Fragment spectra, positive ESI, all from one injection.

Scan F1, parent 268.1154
strong (>30%): 186.1124 [C9H16NO3+ (C2H3NaO2 lost)] 172.0967 [C8H14NO3+ (C3H5NaO2 lost)] 101.0601 [C5H9O2+] 87.0445 [C4H7O2+] 268.1154 [C11H19NNaO5+ (precursor)]
medium (5-30%): 187.1160 173.1027 194.0790 [C8H13NNaO3+ (C3H6O2 lost)]
weak (<5%): 102.0646 208.0979 [C11H14NO3+ (H5NaO2 lost)] 86.0614 186.0893 200.1311 202.1087
-> C11H19NNaO5+; most likely C11H19NO5 as [M+Na]+. No structure assigned. This ion alone may not settle the call. Confidence 0.85. Retention 152 s.

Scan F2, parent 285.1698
strong (>30%): 193.1223 [C12H17O2+ (C3H8O3 lost)] 285.1691 [C15H25O5+ (precursor)] 81.0341 [C5H5O+] 211.1326 [C12H19O3+ (C3H6O2 lost)] 83.0861 [C6H11+] 85.0289 [C4H5O2+] 95.0496 [C6H7O+] 175.1116 [C12H15O+] 147.1170 [C11H15+]
medium (5-30%): 91.0547 [C7H7+] 81.0713 267.1635 105.0704 [C8H9+] 157.1033
-> C15H25O5+; most likely C15H24O5 as [M+H]+. No structure assigned. Confidence 0.71. Retention 153 s.
Ranked candidates for C15H24O5 [M+H]+: 0.11 O=C(CCCCCCCc1ccco1)OCC(O)CO (in silico) | 0.10 CCC=CCC1C(=O)CCC1CC(=O)OCC(O)CO | 0.79 not listed

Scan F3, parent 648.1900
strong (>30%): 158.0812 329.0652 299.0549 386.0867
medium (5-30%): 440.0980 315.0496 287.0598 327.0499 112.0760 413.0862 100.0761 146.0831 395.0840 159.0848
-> Ranked ion formulas (unconfirmed): C23H39NO18P+ 0.48; C28H35NNaO15+ 0.13. Small ions: 112.0760 C6H10NO+, 100.0761 C5H10NO+. Retention 153 s.

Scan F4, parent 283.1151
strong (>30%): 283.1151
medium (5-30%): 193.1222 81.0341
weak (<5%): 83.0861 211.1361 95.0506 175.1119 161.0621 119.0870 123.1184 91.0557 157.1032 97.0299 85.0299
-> Tentative composition C12H20NaO6+. Retention 154 s.

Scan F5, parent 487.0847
strong (>30%): 487.0846 [C21H20NaO12+ (precursor)]
medium (5-30%): 325.0311 [C15H10NaO7+] 185.0420 [C6H10NaO5+] 324.0237 [C15H9NaO7+•]
weak (<5%): 326.0344 325.1664 186.0478 85.0295 259.0799
-> Tentatively Hyperoside, O=c1c(OC2OC(CO)C(O)C(O)C2O)c(-c2ccc(O)c(O)c2)oc2cc(O)cc(O)c12 or a related isomer (C21H20O12, [M+Na]+). Confidence 0.64. Retention 156 s.
Ranked candidates for C21H20O12 [M+Na]+: 0.64 Hyperoside, O=c1c(OC2OC(CO)C(O)C(O)C2O)c(-c2ccc(O)c(O)c2)oc2cc(O)cc(O)c12 | 0.08 Isoquercitroside, O=c1c(OC2OC(C(O)CO)C(O)C2O)c(-c2ccc(O)c(O)c2)oc2cc(O)cc(O)c12 | 0.28 not listed

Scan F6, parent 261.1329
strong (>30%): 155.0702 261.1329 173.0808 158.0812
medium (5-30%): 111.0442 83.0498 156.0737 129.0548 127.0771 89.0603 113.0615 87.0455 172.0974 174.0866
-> Probably not a sample metabolite as such: magnesium adduct ion, MgC12H19N3O2+. Confidence 0.65. Retention 156 s.

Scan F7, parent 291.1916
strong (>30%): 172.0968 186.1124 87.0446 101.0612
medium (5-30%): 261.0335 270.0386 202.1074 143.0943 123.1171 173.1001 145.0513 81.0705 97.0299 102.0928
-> Ranked ion formulas (unconfirmed): C13H27N2O5+ 0.40. Small ions: 123.1171 C9H15+, 87.0446 C4H7O2+, 81.0705 C6H9+. Retention 157 s.

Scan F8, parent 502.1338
strong (>30%): 158.0812 [C7H12NO3+] 299.0547 [C16H11O6+] 329.0659 [C17H13O7+]
medium (5-30%): 386.0881 [C19H16NO8+] 100.0772 112.0762 [C6H10NO+] 315.0549 440.1049 358.9910 327.0555 137.0604 [C8H9O2+] 146.0828 159.0862 377.0005
-> C24H24NO11+; most likely C24H23NO11 as [M+H]+. No structure assigned. Confidence 0.79. Retention 158 s.

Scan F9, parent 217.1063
strong (>30%): 155.0703 [C8H11O3+ (C2H6O2 lost)] 158.0813 217.1065 [C10H17O5+ (precursor)] 173.0809 [C8H13O4+ (C2H4O lost)] 111.0443 [C6H7O2+] 87.0446 [C4H7O2+] 189.0911
medium (5-30%): 129.0548 [C6H9O3+ (C4H8O2 lost)] 101.0601 [C5H9O2+] 83.0506 86.0606 172.0990 201.0911 156.0758
-> Tentatively Lactone G (AA-DEG), O=C1CCCCC(=O)OCCOCCO1 (C10H16O5, [M+H]+). A better scan would help confirm this. Confidence 0.58. Retention 161 s.
Ranked candidates for C10H16O5 [M+H]+: 0.58 Lactone G (AA-DEG), O=C1CCCCC(=O)OCCOCCO1 | 0.42 not listed

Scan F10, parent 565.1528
strong (>30%): 511.1230 [C26H23O11+ (3 H2O lost)] 391.0810 481.1124 [C25H21O10+ (CH8O4 lost)] 493.1132 [C26H21O10+ (H8O4 lost)] 379.0811 409.0912 529.1312 295.0598 [C17H11O5+] 349.0694 512.1267 325.0705 [C18H13O6+] 361.0710 331.0826 [C17H15O7+] 307.0597 [C18H11O5+]
-> Ion formula C26H29O14+; adduct and structure open. A better scan would help confirm this. Confidence 0.95. Retention 162 s.
Ranked candidates for C26H28O14 [M+H]+: 0.06 Schaftoside, O=c1cc(-c2ccc(O)cc2)oc2c(C3OCC(O)C(O)C3O)c(O)c(C3OC(CO)C(O)C(O)C3O)c(O)c12 | 0.05 O=c1c(C2OCC(O)C(O)C2O)c(-c2ccc(O)cc2)oc2cc(O)c(C3OC(CO)C(O)C(O)C3O)c(O)c12 | 0.04 O=c1c(C2OCC(O)C(O)C2O)c(-c2ccc(O)cc2)oc2c(C3OC(CO)C(O)C(O)C3O)c(O)cc(O)c12 | 0.04 Isoschaftoside, O=c1cc(-c2ccc(O)cc2)oc2c(C3OC(CO)C(O)C(O)C3O)c(O)c(C3OCC(O)C(O)C3O)c(O)c12 | 0.03 CC(O)C(O)C(O)C(=O)c1c(O)c(C2OC(CO)C(O)C(O)C2O)c(O)c2c(=O)cc(-c3ccc(O)cc3)oc12 | 0.78 not listed

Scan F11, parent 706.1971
strong (>30%): 216.0866 [C9H14NO5+] 413.0864 [C21H17O9+] 299.0546 [C16H11O6+] 329.0652 [C17H13O7+] 152.0705 [C8H10NO2+] 395.0758 [C21H15O8+]
medium (5-30%): 327.0495 [C17H11O7+] 140.0706 [C7H10NO2+] 444.0923 [C21H18NO10+] 498.1027 [C24H20NO11+] 315.0494 [C16H11O7+] 414.0898 204.0865 [C8H14NO5+] 186.0761 [C8H12NO4+]
-> Tentative composition C32H36NO17+. Confidence 0.56. Retention 163 s.

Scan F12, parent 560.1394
strong (>30%): 216.0866 [C9H14NO5+] 299.0547 [C16H11O6+] 152.0706 [C8H10NO2+] 329.0652 [C17H13O7+] 140.0705 [C7H10NO2+] 413.0863 [C21H17O9+] 395.0751 [C21H15O8+] 327.0492 [C17H11O7+]
medium (5-30%): 315.0499 [C16H11O7+] 498.1026 [C24H20NO11+ (C2H6O2 lost)] 444.0916 [C21H18NO10+] 300.0585 339.0920 [C12H19O11+] 186.0763 [C8H12NO4+]
-> Tentative composition C26H26NO13+. Confidence 0.56. Retention 164 s.

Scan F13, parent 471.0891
strong (>30%): 471.0895 [C21H20NaO11+ (precursor)]
medium (5-30%): 309.0360 185.0421 [C6H10NaO5+] 308.0285 [C15H9NaO6+•]
weak (<5%): 310.0444 [C15H11NaO6+•] 172.0992 254.1035 85.0296 453.0847 125.0971 [C8H13O+] 127.0414 87.0448 [C4H7O2+] 123.1178 207.1407
-> Ion formula C21H20NaO11+; adduct and structure open. A better scan would help confirm this. Confidence 0.95. Retention 164 s.

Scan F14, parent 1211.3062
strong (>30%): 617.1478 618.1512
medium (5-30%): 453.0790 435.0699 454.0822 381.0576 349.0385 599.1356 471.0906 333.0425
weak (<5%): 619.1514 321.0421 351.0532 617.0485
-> Ion formula C54H60NaO30+; adduct and structure open. Much of the strong signal is not assigned to this ion. Retention 167 s.

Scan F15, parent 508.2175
strong (>30%): 237.0757 [C12H13O5+] 302.1023 [C16H16NO5+] 209.0808 [C11H13O4+]
medium (5-30%): 191.0702 [C11H11O3+] 177.0547 [C10H9O3+] 149.0598 [C9H9O2+] 330.0970 [C17H16NO6+] 238.0788 148.0520 [C9H8O2+•] 131.0494 [C9H7O+] 181.0858 [C10H13O3+] 121.0665 162.0316 210.0862
-> Tentative composition C25H34NO10+. Confidence 0.81. Retention 167 s.

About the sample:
Sample origin: Zea mays
Instrument: Q-Exactive
This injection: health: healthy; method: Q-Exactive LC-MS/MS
Study: 3D-Maize I
